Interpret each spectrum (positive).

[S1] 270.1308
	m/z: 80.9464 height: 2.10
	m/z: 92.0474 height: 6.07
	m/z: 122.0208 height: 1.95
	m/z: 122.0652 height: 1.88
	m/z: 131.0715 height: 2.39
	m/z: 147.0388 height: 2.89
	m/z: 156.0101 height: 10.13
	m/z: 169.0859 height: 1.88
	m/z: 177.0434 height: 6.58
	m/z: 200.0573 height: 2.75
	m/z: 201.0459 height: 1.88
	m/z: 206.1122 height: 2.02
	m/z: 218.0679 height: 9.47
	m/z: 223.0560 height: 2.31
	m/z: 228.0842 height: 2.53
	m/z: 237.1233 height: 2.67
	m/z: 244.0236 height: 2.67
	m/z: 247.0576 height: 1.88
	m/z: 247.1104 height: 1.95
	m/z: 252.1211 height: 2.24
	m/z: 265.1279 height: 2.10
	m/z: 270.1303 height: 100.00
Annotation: Tentative composition C11H21NNaO5+. Another ion of the same compound would help confirm this. RT = 2.4 min

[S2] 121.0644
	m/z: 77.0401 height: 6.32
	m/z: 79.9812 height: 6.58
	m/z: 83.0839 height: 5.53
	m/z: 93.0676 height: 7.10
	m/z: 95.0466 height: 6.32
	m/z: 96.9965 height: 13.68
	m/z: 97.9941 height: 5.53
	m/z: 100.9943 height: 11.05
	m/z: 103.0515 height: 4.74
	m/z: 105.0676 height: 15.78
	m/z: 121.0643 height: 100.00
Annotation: Ion formula C8H9O+; adduct and structure open. A better scan would help confirm this. RT = 2.4 min

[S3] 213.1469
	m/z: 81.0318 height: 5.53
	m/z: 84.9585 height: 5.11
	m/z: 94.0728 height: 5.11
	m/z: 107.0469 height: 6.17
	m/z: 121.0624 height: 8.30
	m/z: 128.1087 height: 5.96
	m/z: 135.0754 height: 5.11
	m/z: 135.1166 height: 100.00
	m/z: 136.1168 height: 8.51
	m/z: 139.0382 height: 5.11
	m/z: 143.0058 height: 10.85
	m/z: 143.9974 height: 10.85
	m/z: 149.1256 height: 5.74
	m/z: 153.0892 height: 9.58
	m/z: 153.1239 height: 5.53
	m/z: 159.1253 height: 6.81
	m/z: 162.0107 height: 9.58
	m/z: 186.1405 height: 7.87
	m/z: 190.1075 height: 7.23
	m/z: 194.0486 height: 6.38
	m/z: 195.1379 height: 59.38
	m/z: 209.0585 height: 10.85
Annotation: Tentative composition C12H21O3+. Confidence 0.66. RT = 2.5 min.
Annotated peaks: m/z 195.1379 C12H19O2+ (loss of H2O) | m/z 135.1166 C10H15+ (loss of C2H6O3)

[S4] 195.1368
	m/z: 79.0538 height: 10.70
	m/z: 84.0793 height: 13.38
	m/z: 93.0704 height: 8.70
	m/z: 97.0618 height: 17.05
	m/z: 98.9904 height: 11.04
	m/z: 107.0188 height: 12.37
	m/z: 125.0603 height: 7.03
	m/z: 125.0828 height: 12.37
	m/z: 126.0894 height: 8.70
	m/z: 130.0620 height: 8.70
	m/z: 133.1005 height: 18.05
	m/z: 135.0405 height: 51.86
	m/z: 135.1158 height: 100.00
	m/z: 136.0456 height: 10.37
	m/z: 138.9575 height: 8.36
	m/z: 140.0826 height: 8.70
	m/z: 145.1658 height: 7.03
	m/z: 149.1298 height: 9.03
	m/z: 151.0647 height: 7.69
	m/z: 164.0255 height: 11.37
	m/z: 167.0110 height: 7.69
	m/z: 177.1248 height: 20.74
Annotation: Mass differences fit H2O to 177.1248, C2H4O2 to 135.1158. By mass alone: 93.0704 C7H9+. No confident formula. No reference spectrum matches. RT = 2.5 min

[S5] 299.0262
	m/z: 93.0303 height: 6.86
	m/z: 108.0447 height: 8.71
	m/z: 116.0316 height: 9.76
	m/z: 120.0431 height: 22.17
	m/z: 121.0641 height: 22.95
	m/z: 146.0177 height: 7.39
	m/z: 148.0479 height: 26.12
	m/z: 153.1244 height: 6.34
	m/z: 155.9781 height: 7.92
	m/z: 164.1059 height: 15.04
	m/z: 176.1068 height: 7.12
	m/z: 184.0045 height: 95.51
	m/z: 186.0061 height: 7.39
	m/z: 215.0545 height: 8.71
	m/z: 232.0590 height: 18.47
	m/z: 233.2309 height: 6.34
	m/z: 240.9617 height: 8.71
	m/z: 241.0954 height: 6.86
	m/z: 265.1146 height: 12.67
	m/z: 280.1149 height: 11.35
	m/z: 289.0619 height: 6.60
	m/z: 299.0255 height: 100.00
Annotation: Likely formula C10H10N4O3S2 ([M+H]+, ion C10H11N4O3S2+). Confidence 0.74. RT = 2.5 min.
Annotated peaks: m/z 299.0255 C10H11N4O3S2+ precursor | m/z 215.0545 C10H7N4O2+ (loss of H4OS2) | m/z 155.9781 C2H6NO3S2+ | m/z 121.0641 C8H9O+ | m/z 108.0447 C6H6NO+
Possible structures for C10H10N4O3S2 [M+H]+ (probability): Cc1nnc(NS(=O)(=O)c2ccc(NC=O)cc2)s1 (in silico) 11% | 4-[(5-methyl-1,3,4-thiadiazol-2-yl)sulfamoyl]benzamide, Cc1nnc(NS(=O)(=O)c2ccc(C(N)=O)cc2)s1 4% | other 85%

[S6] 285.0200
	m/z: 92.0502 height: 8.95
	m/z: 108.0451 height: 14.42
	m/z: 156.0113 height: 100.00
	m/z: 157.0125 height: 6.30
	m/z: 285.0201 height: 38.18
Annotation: Likely Sulfachloropyridazine, Nc1ccc(S(=O)(=O)Nc2ccc(Cl)nn2)cc1 (C10H9ClN4O2S, [M+H]+). Likely class: Benzene and substituted derivatives. Confidence 0.89. RT = 2.6 min.
Annotated peaks: m/z 285.0201 C10H10ClN4O2S+ precursor | m/z 156.0113 C6H6NO2S+ (piece *S(=O)(=O)c1ccc(N)cc1) | m/z 108.0451 C6H6NO+ | m/z 92.0502 C6H6N+ (piece *c1ccc(N)cc1)
Possible structures for C10H9ClN4O2S [M+H]+ (probability): Sulfachloropyridazine, Nc1ccc(S(=O)(=O)Nc2ccc(Cl)nn2)cc1 89% | Sulfaclozine, Nc1ccc(S(=O)(=O)Nc2cncc(Cl)n2)cc1 4% | other 7%

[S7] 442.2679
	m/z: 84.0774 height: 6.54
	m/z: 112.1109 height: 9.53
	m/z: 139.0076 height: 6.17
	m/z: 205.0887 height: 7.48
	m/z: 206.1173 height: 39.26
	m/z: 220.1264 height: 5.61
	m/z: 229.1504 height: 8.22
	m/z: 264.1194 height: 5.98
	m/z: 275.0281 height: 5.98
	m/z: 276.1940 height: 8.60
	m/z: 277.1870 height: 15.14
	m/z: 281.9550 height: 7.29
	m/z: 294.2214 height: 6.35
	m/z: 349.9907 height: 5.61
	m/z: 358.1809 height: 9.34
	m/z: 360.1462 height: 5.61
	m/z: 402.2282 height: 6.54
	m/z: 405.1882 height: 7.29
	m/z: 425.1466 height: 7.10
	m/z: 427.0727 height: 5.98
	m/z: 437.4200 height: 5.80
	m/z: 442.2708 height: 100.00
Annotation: Tentative composition C25H36N3O4+. A better scan would help confirm this. RT = 2.6 min

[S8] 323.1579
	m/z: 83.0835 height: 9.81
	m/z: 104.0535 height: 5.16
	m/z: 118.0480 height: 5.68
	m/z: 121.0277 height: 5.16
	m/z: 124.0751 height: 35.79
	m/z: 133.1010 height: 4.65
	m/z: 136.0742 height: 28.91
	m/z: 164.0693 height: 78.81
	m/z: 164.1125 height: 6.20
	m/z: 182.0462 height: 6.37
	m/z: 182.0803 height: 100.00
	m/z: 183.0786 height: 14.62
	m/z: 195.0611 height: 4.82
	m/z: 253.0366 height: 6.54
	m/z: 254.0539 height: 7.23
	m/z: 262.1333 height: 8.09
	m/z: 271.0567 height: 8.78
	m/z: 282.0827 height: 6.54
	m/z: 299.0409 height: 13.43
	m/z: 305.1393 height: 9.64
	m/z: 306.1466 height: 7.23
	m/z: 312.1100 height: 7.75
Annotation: Tentative composition C16H23N2O5+. A better scan would help confirm this. Confidence 0.66. RT = 2.6 min.
Annotated peaks: m/z 183.0786 C13H11O+ | m/z 182.0803 C9H12NO3+ | m/z 182.0462 C8H8NO4+ | m/z 164.0693 C9H10NO2+ | m/z 136.0742 C8H10NO+ | m/z 133.1010 C10H13+ | m/z 124.0751 C7H10NO+ | m/z 121.0277 C7H5O2+

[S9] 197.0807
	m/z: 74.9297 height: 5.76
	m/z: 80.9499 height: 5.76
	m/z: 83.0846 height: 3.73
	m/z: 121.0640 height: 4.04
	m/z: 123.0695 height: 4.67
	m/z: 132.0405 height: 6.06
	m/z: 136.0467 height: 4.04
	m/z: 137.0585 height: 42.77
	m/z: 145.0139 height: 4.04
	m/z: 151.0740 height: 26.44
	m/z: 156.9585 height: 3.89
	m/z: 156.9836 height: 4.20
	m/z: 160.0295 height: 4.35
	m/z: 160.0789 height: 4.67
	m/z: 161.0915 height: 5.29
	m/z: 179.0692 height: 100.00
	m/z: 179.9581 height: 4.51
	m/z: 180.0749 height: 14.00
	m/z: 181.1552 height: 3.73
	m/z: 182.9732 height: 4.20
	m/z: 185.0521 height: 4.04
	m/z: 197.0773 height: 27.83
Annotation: [M+H]+ of C10H12O4; best candidate, uncertain: Xanthoxylin, COc1cc(O)c(C(C)=O)c(OC)c1. Likely class: Organooxygen compounds. A better scan would help confirm this. Confidence 0.60. RT = 2.6 min.
Annotated peaks: m/z 179.0692 C10H11O3+ (loss of H2O) | m/z 151.0740 C9H11O2+ (loss of CH2O2) | m/z 137.0585 C8H9O2+ (loss of C2H4O2) | m/z 121.0640 C8H9O+ (loss of C2H4O3)
Possible structures for C10H12O4 [M+H]+ (probability): Xanthoxylin, COc1cc(O)c(C(C)=O)c(OC)c1 60% | Ebracteolata cpd B, COc1cc(O)c(C)c(O)c1C(C)=O 4% | COc1cc(O)c(C(C)=O)c(O)c1C 4% | 2',6'-Dimethoxy-4'-hydroxyacetophenone, COc1cc(O)cc(OC)c1C(C)=O 3% | other 29%

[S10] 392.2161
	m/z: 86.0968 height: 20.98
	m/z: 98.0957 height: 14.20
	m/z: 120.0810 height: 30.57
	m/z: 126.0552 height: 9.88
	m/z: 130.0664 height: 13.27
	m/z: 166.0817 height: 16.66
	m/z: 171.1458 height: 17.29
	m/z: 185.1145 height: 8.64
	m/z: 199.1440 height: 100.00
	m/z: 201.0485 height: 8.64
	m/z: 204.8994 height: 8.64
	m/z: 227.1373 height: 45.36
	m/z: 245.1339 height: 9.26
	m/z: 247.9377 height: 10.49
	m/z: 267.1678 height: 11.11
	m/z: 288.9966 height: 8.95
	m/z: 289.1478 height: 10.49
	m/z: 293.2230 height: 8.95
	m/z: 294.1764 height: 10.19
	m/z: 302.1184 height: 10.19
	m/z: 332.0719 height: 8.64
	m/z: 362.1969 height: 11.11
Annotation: Tentative composition C20H30N3O5+. A better scan would help confirm this. Confidence 0.72. RT = 2.6 min.
Annotated peaks: m/z 293.2230 C17H29N2O2+ (loss of C3HNO3) | m/z 267.1678 C14H23N2O3+ | m/z 245.1339 C19H17+ | m/z 227.1373 C11H19N2O3+ | m/z 201.0485 C7H9N2O5+ | m/z 199.1440 C10H19N2O2+ | m/z 166.0817 C4H12N3O4+ | m/z 130.0664 C9H8N+ | m/z 126.0552 C6H8NO2+ | m/z 120.0810 C8H10N+ | m/z 98.0957 C6H12N+ | m/z 86.0968 C5H12N+

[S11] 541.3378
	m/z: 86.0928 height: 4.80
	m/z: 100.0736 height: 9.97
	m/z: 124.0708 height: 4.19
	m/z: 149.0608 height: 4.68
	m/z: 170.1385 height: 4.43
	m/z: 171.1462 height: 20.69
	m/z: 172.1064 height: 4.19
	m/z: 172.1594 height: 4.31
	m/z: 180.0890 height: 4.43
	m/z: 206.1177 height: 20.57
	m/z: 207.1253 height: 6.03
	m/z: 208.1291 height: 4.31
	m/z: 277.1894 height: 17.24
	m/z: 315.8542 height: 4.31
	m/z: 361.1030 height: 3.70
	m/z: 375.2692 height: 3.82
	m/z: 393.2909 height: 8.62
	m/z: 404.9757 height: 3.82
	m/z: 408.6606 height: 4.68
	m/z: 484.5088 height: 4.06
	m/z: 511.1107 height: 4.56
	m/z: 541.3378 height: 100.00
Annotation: Tentative composition C30H45N4O5+. A better scan would help confirm this. RT = 2.7 min

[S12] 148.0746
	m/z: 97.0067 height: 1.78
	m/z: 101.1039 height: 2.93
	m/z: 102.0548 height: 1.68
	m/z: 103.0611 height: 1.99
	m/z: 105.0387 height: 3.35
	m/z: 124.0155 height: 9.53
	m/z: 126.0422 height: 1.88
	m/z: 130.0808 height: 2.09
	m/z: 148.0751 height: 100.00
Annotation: Tentative composition C9H10NO+. A better scan would help confirm this. RT = 2.7 min

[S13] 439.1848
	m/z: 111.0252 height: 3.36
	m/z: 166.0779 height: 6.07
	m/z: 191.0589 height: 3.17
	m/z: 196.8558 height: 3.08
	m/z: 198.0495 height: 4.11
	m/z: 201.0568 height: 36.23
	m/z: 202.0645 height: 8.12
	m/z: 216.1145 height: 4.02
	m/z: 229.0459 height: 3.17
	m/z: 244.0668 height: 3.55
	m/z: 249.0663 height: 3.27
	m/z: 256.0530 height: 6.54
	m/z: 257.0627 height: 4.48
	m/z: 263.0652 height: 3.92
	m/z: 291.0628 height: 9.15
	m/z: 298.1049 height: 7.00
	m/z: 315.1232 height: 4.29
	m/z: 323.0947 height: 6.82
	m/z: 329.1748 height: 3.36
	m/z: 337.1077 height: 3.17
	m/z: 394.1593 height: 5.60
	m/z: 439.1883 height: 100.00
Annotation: Tentative composition C24H27N2O6+. A better scan would help confirm this. Confidence 0.89. RT = 2.8 min.
Annotated peaks: m/z 439.1883 C24H27N2O6+ precursor | m/z 337.1077 C20H17O5+ | m/z 329.1748 C20H25O4+ | m/z 315.1232 C18H19O5+ | m/z 298.1049 C17H16NO4+ | m/z 263.0652 C12H11N2O5+ | m/z 249.0663 C15H9N2O2+ | m/z 229.0459 C8H9N2O6+ | m/z 202.0645 C15H8N+ | m/z 191.0589 C13H7N2+

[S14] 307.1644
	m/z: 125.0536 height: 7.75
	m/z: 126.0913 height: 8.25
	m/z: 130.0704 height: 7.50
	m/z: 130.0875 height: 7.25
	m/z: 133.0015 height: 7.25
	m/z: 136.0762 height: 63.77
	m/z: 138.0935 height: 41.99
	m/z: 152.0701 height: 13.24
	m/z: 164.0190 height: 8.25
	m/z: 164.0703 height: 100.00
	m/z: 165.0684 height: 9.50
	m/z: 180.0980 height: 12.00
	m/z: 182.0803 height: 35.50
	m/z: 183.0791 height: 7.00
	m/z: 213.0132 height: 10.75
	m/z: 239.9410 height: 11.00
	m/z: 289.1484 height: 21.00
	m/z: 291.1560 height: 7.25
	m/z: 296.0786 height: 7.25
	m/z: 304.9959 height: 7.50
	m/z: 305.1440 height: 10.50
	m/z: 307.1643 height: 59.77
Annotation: Tentative composition C16H23N2O4+. A better scan would help confirm this. Confidence 0.75. RT = 2.8 min.
Annotated peaks: m/z 307.1643 C16H23N2O4+ precursor | m/z 183.0791 C13H11O+ | m/z 182.0803 C9H12NO3+ | m/z 165.0684 C13H9+ | m/z 164.0703 C9H10NO2+ | m/z 152.0701 C8H10NO2+ | m/z 136.0762 C8H10NO+ | m/z 130.0875 C6H12NO2+ | m/z 126.0913 C7H12NO+

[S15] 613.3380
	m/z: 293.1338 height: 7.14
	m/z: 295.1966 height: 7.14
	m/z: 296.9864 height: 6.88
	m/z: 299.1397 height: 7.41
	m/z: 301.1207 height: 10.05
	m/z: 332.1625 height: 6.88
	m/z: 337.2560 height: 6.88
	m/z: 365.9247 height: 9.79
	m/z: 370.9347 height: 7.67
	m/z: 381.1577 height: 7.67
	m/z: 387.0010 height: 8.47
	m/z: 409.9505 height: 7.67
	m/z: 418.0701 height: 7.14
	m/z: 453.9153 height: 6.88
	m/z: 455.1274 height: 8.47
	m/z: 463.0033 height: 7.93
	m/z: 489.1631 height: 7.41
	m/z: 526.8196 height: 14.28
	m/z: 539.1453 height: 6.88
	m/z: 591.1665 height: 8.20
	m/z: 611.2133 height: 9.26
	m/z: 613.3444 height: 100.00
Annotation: Tentative composition C26H54NaO14+. Another ion of the same compound would help confirm this. RT = 2.8 min

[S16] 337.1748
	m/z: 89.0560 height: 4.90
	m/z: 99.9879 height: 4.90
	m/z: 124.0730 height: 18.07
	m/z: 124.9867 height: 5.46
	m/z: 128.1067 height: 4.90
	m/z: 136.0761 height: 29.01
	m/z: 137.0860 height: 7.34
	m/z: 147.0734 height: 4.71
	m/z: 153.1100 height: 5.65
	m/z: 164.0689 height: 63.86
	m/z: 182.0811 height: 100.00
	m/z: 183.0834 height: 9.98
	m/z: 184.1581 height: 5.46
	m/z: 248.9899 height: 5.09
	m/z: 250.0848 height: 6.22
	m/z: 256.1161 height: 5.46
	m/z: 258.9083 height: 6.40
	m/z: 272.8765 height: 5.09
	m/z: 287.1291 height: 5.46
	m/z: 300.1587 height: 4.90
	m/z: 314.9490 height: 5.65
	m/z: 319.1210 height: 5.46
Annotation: Tentative composition C17H25N2O5+. A better scan would help confirm this. Confidence 0.72. RT = 2.9 min.
Annotated peaks: m/z 256.1161 C12H18NO5+ (loss of C5H7N) | m/z 182.0811 C9H12NO3+ | m/z 164.0689 C9H10NO2+ | m/z 136.0761 C8H10NO+ | m/z 128.1067 C7H14NO+

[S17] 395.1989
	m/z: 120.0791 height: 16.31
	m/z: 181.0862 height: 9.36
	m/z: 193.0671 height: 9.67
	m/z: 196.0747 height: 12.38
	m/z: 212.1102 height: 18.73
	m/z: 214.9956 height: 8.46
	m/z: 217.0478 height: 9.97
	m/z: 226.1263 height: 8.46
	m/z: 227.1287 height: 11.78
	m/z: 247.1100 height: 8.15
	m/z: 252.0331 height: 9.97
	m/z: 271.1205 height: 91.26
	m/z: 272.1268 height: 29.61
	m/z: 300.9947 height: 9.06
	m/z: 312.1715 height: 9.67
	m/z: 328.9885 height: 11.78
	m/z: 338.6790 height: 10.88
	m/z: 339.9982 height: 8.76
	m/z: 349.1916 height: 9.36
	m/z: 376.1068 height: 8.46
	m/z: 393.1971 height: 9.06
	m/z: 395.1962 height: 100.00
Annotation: Tentative composition C23H27N2O4+. A better scan would help confirm this. Confidence 0.73. RT = 2.9 min.
Annotated peaks: m/z 395.1962 C23H27N2O4+ precursor | m/z 349.1916 C22H25N2O2+ (loss of CH2O2) | m/z 247.1100 C18H15O+ | m/z 227.1287 C12H19O4+ | m/z 217.0478 C12H9O4+ | m/z 196.0747 C13H10NO+ | m/z 181.0862 C10H13O3+ | m/z 120.0791 C8H10N+

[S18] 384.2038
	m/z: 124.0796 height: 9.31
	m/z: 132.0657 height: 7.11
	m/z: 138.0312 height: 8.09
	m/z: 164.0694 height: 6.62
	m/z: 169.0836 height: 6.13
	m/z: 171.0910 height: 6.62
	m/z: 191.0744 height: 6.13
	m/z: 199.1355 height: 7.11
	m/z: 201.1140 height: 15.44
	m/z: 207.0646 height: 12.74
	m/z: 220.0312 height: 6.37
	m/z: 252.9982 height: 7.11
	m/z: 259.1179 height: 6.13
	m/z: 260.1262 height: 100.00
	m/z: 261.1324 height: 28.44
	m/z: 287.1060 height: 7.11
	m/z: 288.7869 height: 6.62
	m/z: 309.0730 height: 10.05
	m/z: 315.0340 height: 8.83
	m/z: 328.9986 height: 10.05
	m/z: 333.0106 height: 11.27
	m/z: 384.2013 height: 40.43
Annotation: By mass alone: 132.0657 C5H10NO3+. No confident formula. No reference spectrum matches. RT = 3.0 min

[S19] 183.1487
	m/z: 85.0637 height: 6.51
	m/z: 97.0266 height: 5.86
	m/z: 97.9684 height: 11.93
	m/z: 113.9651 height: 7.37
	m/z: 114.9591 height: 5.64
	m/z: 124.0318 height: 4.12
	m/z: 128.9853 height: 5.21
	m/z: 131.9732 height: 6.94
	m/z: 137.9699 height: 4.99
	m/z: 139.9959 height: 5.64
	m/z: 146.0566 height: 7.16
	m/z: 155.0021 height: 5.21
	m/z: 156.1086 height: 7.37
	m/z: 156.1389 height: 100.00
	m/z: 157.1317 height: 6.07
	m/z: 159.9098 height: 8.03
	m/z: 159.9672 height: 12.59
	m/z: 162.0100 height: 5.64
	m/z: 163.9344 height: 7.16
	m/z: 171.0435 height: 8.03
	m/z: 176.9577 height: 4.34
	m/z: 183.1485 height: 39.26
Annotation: Likely formula C10H18N2O ([M+H]+, ion C10H19N2O+). A better scan would help confirm this. Confidence 0.79. RT = 3.0 min.
Annotated peaks: m/z 183.1485 C10H19N2O+ precursor | m/z 156.1389 C9H18NO+ (loss of HCN) | m/z 85.0637 C5H9O+ (loss of C5H10N2)

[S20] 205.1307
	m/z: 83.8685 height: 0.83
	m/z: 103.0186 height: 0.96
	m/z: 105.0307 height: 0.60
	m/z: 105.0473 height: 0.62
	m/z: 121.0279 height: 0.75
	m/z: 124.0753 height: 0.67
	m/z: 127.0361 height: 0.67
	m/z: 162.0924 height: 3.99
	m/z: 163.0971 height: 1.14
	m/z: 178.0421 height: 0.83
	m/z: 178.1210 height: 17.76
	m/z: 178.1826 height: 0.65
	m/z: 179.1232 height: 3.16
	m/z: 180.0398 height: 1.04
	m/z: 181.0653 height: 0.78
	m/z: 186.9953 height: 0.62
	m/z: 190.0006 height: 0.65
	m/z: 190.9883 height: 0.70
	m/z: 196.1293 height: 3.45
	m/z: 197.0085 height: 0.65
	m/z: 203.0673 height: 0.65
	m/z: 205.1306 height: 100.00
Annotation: Tentative composition C10H18N2NaO+. A better scan would help confirm this. Confidence 0.85. RT = 3.0 min.
Annotated peaks: m/z 205.1306 C10H18N2NaO+ precursor | m/z 178.1210 C9H17NNaO+ (loss of HCN)

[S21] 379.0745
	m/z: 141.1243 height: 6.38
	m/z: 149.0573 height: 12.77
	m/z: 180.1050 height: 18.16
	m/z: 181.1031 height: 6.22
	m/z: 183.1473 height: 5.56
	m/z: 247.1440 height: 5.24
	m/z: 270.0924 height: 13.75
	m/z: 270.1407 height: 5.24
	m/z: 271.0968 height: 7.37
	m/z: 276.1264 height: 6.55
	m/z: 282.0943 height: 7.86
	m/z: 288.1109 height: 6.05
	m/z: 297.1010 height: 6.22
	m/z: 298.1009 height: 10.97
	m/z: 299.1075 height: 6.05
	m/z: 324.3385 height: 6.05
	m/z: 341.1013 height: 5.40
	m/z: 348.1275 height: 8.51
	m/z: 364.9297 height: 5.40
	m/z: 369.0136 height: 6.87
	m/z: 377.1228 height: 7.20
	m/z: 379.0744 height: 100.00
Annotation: Mass differences fit HPO3 to 299.1075. No confident formula. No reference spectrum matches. RT = 3.0 min

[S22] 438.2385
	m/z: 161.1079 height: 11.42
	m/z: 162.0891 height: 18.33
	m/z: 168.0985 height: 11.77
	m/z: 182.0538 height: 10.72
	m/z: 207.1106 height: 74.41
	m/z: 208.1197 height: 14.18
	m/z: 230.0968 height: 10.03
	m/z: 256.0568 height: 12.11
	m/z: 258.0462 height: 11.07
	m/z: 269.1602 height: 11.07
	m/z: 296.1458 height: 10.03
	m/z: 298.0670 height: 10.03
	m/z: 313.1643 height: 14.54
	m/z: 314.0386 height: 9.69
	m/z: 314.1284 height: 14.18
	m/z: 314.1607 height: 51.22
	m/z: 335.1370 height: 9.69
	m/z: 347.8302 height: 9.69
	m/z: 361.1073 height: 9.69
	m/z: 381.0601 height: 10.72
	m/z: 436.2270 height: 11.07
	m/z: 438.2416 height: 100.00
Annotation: [M+H]+ of C25H31N3O4; best candidate, uncertain: Dicoumaroyl Spermidine, O=C(C=Cc1ccc(O)cc1)NCCCCNCCCNC(=O)C=Cc1ccc(O)cc1. A better scan would help confirm this. Confidence 0.57. RT = 3.1 min.
Annotated peaks: m/z 438.2416 C25H32N3O4+ precursor | m/z 335.1370 C20H19N2O3+ | m/z 296.1458 C22H18N+ | m/z 230.0968 C17H12N+ | m/z 207.1106 C11H15N2O2+ | m/z 168.0985 C4H14N3O4+ | m/z 161.1079 C10H13N2+
Possible structures for C25H31N3O4 [M+H]+ (probability): Dicoumaroyl Spermidine, O=C(C=Cc1ccc(O)cc1)NCCCCNCCCNC(=O)C=Cc1ccc(O)cc1 57% | other 43%

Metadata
Organism or sample type: Homo sapiens
Mass spectrometer: impact
Sample metadata: time: day 12; extract: ethanol-water (9:1); clinical group: healthy; method: C18 reverse phase, ESI positive, Maxis Impact HD; material: feces
Title: Malawi Legume Study
MassIVE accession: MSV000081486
